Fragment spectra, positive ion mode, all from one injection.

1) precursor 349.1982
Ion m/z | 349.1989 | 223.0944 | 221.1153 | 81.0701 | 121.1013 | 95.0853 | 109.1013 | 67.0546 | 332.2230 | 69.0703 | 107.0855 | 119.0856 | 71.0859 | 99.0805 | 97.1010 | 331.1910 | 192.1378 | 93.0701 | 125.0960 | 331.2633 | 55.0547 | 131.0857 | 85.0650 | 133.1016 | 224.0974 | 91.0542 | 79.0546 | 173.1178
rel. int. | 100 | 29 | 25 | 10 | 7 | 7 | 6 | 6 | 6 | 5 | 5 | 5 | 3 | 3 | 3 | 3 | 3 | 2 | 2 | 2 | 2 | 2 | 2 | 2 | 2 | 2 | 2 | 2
annotation | precursor | C10H16NaO4+ loss of C8H14O | C11H18NaO3+ loss of C7H12O2 | C6H9+ | - | C7H11+ | C8H13+ | C5H7+ | - | C5H9+ | C8H11+ | C9H11+ | C5H11+ | C6H11O+ | C7H13+ | - | - | C7H9+ | C8H13O+ | - | C4H7+ | C10H11+ | C5H9O+ | - | - | C7H7+ | C6H7+ | C9H17O3+ loss of C9H13NaO2
-> C18H30NaO5+; most likely C18H30O5 as [M+Na]+. No structure assigned. A better scan would help confirm this. (p = 0.89). It comes off at 4.5 min.

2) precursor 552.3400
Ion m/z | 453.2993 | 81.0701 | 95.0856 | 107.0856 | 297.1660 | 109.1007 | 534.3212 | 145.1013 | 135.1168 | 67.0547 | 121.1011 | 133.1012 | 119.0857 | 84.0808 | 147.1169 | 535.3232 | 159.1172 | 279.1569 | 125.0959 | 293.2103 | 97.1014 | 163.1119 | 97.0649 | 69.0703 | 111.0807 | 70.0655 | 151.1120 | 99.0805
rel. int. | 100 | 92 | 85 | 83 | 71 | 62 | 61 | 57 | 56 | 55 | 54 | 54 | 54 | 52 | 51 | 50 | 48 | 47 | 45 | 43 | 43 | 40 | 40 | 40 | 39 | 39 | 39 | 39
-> By mass alone: 159.1172 C12H15+, 147.1169 C11H15+, 145.1013 C11H13+, 135.1168 C10H15+, 119.0857 C9H11+, 107.0856 C8H11+, 97.1014 C7H13+, 95.0856 C7H11+, 84.0808 C5H10N+, 81.0701 C6H9+, 70.0655 C4H8N+, 69.0703 C5H9+, 67.0547 C5H7+. Often a marker: 84.0808 (lysine or pipecolate immonium), 70.0655 (proline immonium); isomers are possible. It comes off at 4.2 min.

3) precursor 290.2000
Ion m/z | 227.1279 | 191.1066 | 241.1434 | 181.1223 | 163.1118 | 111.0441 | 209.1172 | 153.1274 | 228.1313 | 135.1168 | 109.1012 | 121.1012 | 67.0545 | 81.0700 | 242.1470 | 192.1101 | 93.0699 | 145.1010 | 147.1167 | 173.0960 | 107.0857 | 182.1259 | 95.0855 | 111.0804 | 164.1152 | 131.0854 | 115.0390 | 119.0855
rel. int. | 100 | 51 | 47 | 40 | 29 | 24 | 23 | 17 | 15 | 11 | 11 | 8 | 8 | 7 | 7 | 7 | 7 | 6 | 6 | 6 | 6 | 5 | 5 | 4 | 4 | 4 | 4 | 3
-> By mass alone: 109.1012 C8H13+, 81.0700 C6H9+, 67.0545 C5H7+. It comes off at 4.5 min.

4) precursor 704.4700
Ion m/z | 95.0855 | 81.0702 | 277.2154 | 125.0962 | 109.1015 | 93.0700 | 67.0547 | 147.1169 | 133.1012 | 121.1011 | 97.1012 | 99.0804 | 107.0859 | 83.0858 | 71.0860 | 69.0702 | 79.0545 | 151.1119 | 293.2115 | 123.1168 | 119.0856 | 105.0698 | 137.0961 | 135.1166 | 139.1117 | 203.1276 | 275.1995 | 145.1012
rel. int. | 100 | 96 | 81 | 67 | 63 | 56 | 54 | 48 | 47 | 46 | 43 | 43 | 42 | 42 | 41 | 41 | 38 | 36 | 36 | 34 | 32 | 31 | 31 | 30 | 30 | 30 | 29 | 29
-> Ranked ion formulas (unconfirmed): C40H66NO9+, score 0.12. By mass alone: 147.1169 C11H15+, 145.1012 C11H13+, 135.1166 C10H15+, 123.1168 C9H15+, 119.0856 C9H11+, 109.1015 C8H13+, 107.0859 C8H11+, 105.0698 C8H9+, 97.1012 C7H13+, 95.0855 C7H11+, 93.0700 C7H9+, 83.0858 C6H11+, 81.0702 C6H9+, 79.0545 C6H7+, 71.0860 C5H11+, 69.0702 C5H9+, 67.0547 C5H7+. It comes off at 5.2 min.

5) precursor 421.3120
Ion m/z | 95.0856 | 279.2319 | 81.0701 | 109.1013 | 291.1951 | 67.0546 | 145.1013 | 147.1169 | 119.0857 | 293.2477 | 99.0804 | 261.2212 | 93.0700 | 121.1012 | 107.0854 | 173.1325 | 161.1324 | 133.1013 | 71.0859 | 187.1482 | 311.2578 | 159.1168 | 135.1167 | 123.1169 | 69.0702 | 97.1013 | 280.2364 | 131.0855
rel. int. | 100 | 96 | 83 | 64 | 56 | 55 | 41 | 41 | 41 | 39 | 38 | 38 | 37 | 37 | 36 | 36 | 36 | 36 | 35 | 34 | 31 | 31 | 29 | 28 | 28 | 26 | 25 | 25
annotation | C7H11+ | C18H31O2+ loss of C11H10 | C6H9+ | C8H13+ | - | C5H7+ | C11H13+ | C11H15+ | C9H11+ | C19H33O2+ loss of C10H8 | C6H11O+ | C18H29O+ loss of C11H12O | C7H9+ | - | C8H11+ | C13H17+ | C12H17+ | - | C5H11+ | C14H19+ | - | C12H15+ | C10H15+ | C9H15+ | C5H9+ | C7H13+ | - | C10H11+
-> The ion is C29H41O2+. A better scan would help confirm this. (p = 0.96). It comes off at 4.4 min.

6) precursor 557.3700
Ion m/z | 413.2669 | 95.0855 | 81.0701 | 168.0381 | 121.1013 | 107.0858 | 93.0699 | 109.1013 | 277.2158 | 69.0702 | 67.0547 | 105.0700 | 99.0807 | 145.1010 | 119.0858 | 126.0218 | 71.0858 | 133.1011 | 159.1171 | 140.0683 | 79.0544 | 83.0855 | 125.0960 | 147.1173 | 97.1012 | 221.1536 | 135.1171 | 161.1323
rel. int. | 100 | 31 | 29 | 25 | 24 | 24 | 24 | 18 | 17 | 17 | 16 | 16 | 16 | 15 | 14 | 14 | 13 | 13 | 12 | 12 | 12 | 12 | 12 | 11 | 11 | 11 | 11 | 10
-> By mass alone: 161.1323 C12H17+, 159.1171 C12H15+, 147.1173 C11H15+, 145.1010 C11H13+, 135.1171 C10H15+, 119.0858 C9H11+, 109.1013 C8H13+, 107.0858 C8H11+, 105.0700 C8H9+, 97.1012 C7H13+, 95.0855 C7H11+, 93.0699 C7H9+, 83.0855 C6H11+, 81.0701 C6H9+, 79.0544 C6H7+, 71.0858 C5H11+, 69.0702 C5H9+, 67.0547 C5H7+. It comes off at 4.7 min.

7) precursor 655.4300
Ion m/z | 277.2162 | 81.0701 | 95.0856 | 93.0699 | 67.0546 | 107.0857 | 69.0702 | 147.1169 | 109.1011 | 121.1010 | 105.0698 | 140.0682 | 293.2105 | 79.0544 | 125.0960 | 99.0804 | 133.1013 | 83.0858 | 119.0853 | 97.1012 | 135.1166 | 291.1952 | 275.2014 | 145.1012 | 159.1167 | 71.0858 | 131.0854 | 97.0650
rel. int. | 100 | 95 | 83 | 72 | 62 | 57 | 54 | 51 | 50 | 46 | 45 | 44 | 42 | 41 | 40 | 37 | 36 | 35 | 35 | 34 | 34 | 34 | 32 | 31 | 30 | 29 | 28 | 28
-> By mass alone: 159.1167 C12H15+, 147.1169 C11H15+, 145.1012 C11H13+, 135.1166 C10H15+, 131.0854 C10H11+, 119.0853 C9H11+, 109.1011 C8H13+, 107.0857 C8H11+, 105.0698 C8H9+, 97.1012 C7H13+, 95.0856 C7H11+, 93.0699 C7H9+, 83.0858 C6H11+, 81.0701 C6H9+, 79.0544 C6H7+, 71.0858 C5H11+, 69.0702 C5H9+, 67.0546 C5H7+. It comes off at 5.0 min.

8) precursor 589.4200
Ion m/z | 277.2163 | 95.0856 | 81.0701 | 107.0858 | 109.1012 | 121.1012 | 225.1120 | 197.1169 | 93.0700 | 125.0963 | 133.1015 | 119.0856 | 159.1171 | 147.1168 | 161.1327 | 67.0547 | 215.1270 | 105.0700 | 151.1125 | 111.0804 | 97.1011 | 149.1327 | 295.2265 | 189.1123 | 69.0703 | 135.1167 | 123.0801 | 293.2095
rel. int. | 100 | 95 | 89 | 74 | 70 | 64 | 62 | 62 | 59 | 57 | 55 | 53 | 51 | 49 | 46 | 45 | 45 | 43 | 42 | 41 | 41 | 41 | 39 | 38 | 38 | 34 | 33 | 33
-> Ranked ion formulas (unconfirmed): C32H62O7P+, score 0.22; C34H57N2O6+, score 0.13. By mass alone: 161.1327 C12H17+, 159.1171 C12H15+, 151.1125 C10H15O+, 149.1327 C11H17+, 147.1168 C11H15+, 135.1167 C10H15+, 119.0856 C9H11+, 109.1012 C8H13+, 107.0858 C8H11+, 105.0700 C8H9+, 97.1011 C7H13+, 95.0856 C7H11+, 93.0700 C7H9+, 81.0701 C6H9+, 69.0703 C5H9+, 67.0547 C5H7+. It comes off at 4.5 min.

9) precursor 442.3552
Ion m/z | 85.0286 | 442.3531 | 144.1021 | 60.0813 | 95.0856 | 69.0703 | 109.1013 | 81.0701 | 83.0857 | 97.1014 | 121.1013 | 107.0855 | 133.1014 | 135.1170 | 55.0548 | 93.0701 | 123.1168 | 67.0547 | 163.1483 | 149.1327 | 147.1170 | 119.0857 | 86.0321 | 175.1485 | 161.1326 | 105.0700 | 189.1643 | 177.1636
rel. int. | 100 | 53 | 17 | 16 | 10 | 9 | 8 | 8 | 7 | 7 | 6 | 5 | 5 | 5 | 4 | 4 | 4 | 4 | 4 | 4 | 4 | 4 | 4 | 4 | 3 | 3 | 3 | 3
annotation | C4H5O2+ | precursor | C7H14NO2+ | C3H10N+ | C7H11+ | C5H9+ | C8H13+ | C6H9+ | C6H11+ | C7H13+ | - | C8H11+ | - | C10H15+ | C4H7+ | - | - | - | - | - | - | - | - | - | - | - | - | -
-> Probably CAR 18:1;O, C25H47NO5, as [M+H]+. (p = 0.89). It comes off at 4.6 min.

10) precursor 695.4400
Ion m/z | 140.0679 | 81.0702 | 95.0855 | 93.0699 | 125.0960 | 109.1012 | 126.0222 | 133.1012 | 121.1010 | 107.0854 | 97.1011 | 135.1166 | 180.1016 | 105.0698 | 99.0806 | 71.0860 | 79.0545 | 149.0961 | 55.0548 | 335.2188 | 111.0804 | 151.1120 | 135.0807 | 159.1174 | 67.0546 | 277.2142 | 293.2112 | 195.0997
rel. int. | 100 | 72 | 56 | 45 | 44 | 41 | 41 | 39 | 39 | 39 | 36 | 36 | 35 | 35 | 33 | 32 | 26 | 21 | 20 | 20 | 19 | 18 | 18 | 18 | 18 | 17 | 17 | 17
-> By mass alone: 159.1174 C12H15+, 135.1166 C10H15+, 109.1012 C8H13+, 107.0854 C8H11+, 105.0698 C8H9+, 97.1011 C7H13+, 95.0855 C7H11+, 93.0699 C7H9+, 81.0702 C6H9+, 79.0545 C6H7+, 71.0860 C5H11+, 67.0546 C5H7+, 55.0548 C4H7+. It comes off at 4.9 min.

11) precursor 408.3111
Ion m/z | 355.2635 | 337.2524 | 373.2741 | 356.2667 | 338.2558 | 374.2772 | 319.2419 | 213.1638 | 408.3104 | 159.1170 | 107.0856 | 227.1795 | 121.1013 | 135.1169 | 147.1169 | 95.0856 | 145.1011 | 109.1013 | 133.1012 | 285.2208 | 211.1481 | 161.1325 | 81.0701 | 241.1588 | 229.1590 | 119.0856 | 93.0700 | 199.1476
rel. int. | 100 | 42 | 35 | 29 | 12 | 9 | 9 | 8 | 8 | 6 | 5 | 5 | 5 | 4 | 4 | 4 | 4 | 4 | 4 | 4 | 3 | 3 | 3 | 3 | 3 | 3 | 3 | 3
annotation | C24H35O2+ loss of 2 H2O + NH3 | C24H33O+ loss of H9NO3 | C24H37O3+ loss of H2O + NH3 | - | - | - | C24H31+ loss of H11NO4 | C16H21+ loss of C8H21NO4 | precursor | C12H15+ | C8H11+ | - | - | C10H15+ | C11H15+ | C7H11+ | C11H13+ | C8H13+ | - | - | - | - | - | - | - | - | - | -
-> [M+NH4]+ of C24H38O4; a weak lead is 7alpha-hydroxy-3-oxo-5beta-cholan-24-oate, CC(CCC(=O)O)C1CCC2C3C(O)CC4CC(=O)CCC4(C)C3CCC12C or something close to it. (p = 0.68). It comes off at 5.0 min.
Structure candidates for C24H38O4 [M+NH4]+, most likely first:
  0.41 7alpha-hydroxy-3-oxo-5beta-cholan-24-oate, CC(CCC(=O)O)C1CCC2C3C(O)CC4CC(=O)CCC4(C)C3CCC12C
  0.24 12alpha-hydroxy-3-oxo-5beta-cholan-24-oate, CC(CCC(=O)O)C1CCC2C3CCC4CC(=O)CCC4(C)C3CC(O)C12C
  0.06 3beta-Hydroxy-11-oxo-5beta-cholan-24-oic Acid, CC(CCC(=O)O)C1CCC2C3CCC4CC(O)CCC4(C)C3C(=O)CC12C
  0.05 CC(CCC(=O)O)C1CCC2C3CC(=O)C4CC(O)CCC4(C)C3CCC12C
  0.24 none of these

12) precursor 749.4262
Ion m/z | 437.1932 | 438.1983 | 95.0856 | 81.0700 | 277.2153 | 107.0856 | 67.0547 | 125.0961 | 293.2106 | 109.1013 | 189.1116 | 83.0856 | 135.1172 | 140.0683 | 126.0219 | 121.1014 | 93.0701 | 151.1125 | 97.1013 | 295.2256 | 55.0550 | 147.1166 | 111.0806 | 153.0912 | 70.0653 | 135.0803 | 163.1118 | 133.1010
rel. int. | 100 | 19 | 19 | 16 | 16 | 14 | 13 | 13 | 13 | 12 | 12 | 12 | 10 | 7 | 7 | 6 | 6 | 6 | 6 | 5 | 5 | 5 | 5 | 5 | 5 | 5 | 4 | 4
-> By mass alone: 151.1125 C10H15O+, 147.1166 C11H15+, 135.1172 C10H15+, 109.1013 C8H13+, 107.0856 C8H11+, 97.1013 C7H13+, 95.0856 C7H11+, 93.0701 C7H9+, 83.0856 C6H11+, 81.0700 C6H9+, 67.0547 C5H7+, 55.0550 C4H7+. It comes off at 4.9 min.

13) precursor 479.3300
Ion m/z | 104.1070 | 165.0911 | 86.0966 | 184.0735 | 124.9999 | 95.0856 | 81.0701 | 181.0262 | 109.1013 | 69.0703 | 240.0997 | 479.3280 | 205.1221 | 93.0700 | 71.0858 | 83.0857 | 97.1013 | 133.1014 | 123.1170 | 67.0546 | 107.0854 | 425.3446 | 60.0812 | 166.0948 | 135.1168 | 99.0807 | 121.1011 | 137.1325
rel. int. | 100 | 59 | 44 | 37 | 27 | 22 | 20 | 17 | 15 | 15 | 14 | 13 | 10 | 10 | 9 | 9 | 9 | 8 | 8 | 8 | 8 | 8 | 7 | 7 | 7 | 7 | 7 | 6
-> By mass alone: 137.1325 C10H17+, 135.1168 C10H15+, 123.1170 C9H15+, 109.1013 C8H13+, 107.0854 C8H11+, 104.1070 C5H14NO+, 97.1013 C7H13+, 95.0856 C7H11+, 93.0700 C7H9+, 86.0966 C5H12N+, 83.0857 C6H11+, 81.0701 C6H9+, 71.0858 C5H11+, 69.0703 C5H9+, 67.0546 C5H7+, 60.0812 C3H10N+. Often a marker: 104.1070 (choline); isomers are possible. It comes off at 5.2 min.

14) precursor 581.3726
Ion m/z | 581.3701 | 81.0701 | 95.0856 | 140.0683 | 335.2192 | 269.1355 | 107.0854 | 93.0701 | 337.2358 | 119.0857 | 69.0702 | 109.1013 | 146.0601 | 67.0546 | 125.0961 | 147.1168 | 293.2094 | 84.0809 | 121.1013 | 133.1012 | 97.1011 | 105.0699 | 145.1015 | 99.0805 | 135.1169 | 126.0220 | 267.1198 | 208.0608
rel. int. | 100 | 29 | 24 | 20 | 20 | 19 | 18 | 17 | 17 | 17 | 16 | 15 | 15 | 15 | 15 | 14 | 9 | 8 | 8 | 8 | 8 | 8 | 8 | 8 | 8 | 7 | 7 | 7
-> By mass alone: 147.1168 C11H15+, 145.1015 C11H13+, 135.1169 C10H15+, 119.0857 C9H11+, 109.1013 C8H13+, 107.0854 C8H11+, 105.0699 C8H9+, 97.1011 C7H13+, 95.0856 C7H11+, 93.0701 C7H9+, 84.0809 C5H10N+, 81.0701 C6H9+, 69.0702 C5H9+, 67.0546 C5H7+. Often a marker: 84.0809 (lysine or pipecolate immonium); isomers are possible. It comes off at 4.7 min.

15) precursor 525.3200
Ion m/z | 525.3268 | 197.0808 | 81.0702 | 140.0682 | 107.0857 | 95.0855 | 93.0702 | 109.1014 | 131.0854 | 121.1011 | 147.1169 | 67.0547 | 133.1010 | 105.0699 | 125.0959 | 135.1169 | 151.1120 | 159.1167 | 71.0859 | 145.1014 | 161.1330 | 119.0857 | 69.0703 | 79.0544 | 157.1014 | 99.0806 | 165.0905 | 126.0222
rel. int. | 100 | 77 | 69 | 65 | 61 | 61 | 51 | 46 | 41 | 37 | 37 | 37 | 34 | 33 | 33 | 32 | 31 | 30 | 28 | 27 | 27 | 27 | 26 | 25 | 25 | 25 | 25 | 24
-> By mass alone: 161.1330 C12H17+, 159.1167 C12H15+, 157.1014 C12H13+, 147.1169 C11H15+, 145.1014 C11H13+, 135.1169 C10H15+, 131.0854 C10H11+, 119.0857 C9H11+, 109.1014 C8H13+, 107.0857 C8H11+, 105.0699 C8H9+, 95.0855 C7H11+, 93.0702 C7H9+, 81.0702 C6H9+, 79.0544 C6H7+, 71.0859 C5H11+, 69.0703 C5H9+, 67.0547 C5H7+. It comes off at 4.5 min.

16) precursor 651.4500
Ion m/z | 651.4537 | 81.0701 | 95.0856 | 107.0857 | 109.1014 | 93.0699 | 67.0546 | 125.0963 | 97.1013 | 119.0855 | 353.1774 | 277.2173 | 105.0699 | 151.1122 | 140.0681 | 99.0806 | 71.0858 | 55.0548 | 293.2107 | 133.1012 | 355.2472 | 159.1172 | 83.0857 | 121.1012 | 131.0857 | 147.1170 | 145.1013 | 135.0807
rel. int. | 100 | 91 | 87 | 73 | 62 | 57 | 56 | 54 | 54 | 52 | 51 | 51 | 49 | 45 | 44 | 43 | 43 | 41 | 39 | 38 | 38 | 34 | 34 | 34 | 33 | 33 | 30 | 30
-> Ranked ion formulas (unconfirmed): C37H63O9+, score 0.09. By mass alone: 159.1172 C12H15+, 147.1170 C11H15+, 145.1013 C11H13+, 131.0857 C10H11+, 119.0855 C9H11+, 109.1014 C8H13+, 107.0857 C8H11+, 105.0699 C8H9+, 97.1013 C7H13+, 95.0856 C7H11+, 93.0699 C7H9+, 83.0857 C6H11+, 81.0701 C6H9+, 71.0858 C5H11+, 67.0546 C5H7+, 55.0548 C4H7+. It comes off at 5.2 min.

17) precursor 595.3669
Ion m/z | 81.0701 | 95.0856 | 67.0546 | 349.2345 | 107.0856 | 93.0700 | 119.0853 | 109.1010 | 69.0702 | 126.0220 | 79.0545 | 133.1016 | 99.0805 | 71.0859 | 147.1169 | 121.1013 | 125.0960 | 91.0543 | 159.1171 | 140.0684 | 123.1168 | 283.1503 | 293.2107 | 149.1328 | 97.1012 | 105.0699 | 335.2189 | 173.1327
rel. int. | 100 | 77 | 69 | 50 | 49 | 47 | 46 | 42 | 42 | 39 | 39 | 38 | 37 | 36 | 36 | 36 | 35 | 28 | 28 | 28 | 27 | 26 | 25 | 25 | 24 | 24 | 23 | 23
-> By mass alone: 173.1327 C13H17+, 159.1171 C12H15+, 149.1328 C11H17+, 147.1169 C11H15+, 123.1168 C9H15+, 119.0853 C9H11+, 109.1010 C8H13+, 107.0856 C8H11+, 105.0699 C8H9+, 97.1012 C7H13+, 95.0856 C7H11+, 93.0700 C7H9+, 91.0543 C7H7+, 81.0701 C6H9+, 79.0545 C6H7+, 71.0859 C5H11+, 69.0702 C5H9+, 67.0546 C5H7+. Often a marker: 91.0543 (benzyl or tropylium); isomers are possible. It comes off at 5.0 min.

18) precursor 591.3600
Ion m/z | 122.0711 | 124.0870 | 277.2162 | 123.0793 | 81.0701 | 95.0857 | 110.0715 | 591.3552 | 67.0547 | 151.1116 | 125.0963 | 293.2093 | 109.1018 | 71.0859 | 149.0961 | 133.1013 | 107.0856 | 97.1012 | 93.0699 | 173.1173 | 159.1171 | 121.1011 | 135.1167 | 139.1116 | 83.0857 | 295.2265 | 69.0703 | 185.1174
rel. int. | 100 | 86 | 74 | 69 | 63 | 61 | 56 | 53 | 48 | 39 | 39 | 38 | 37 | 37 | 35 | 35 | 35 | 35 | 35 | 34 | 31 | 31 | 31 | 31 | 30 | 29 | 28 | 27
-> By mass alone: 159.1171 C12H15+, 135.1167 C10H15+, 109.1018 C8H13+, 107.0856 C8H11+, 97.1012 C7H13+, 95.0857 C7H11+, 93.0699 C7H9+, 83.0857 C6H11+, 81.0701 C6H9+, 71.0859 C5H11+, 69.0703 C5H9+, 67.0547 C5H7+. It comes off at 4.7 min.

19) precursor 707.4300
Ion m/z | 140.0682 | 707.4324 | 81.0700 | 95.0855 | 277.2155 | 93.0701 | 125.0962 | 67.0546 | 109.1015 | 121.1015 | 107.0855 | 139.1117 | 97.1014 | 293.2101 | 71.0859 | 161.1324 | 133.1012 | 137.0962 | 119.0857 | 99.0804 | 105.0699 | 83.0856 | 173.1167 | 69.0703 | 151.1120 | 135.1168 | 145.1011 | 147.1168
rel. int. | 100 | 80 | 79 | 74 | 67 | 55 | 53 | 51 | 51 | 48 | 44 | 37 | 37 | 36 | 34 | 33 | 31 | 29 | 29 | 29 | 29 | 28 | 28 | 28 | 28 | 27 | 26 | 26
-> By mass alone: 161.1324 C12H17+, 147.1168 C11H15+, 145.1011 C11H13+, 135.1168 C10H15+, 119.0857 C9H11+, 109.1015 C8H13+, 107.0855 C8H11+, 105.0699 C8H9+, 97.1014 C7H13+, 95.0855 C7H11+, 93.0701 C7H9+, 83.0856 C6H11+, 81.0700 C6H9+, 71.0859 C5H11+, 69.0703 C5H9+, 67.0546 C5H7+. It comes off at 5.1 min.

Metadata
Organism or sample type: Mus musculus
Mass spectrometer: Q Exactive
Preparation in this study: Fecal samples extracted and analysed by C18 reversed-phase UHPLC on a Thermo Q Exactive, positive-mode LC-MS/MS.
Sample: strain: C57BL/6N; material: feces; latitude and longitude as deposited: 42.06 N, 87.67 W; treatment: control (no sleep disruption); medium: regular chow diet; method: C18 RP UHPLC, Q Exactive, positive mode; time: before sleep disruption
Title: ONR MouseStudy
Keywords: Sleep Disruption
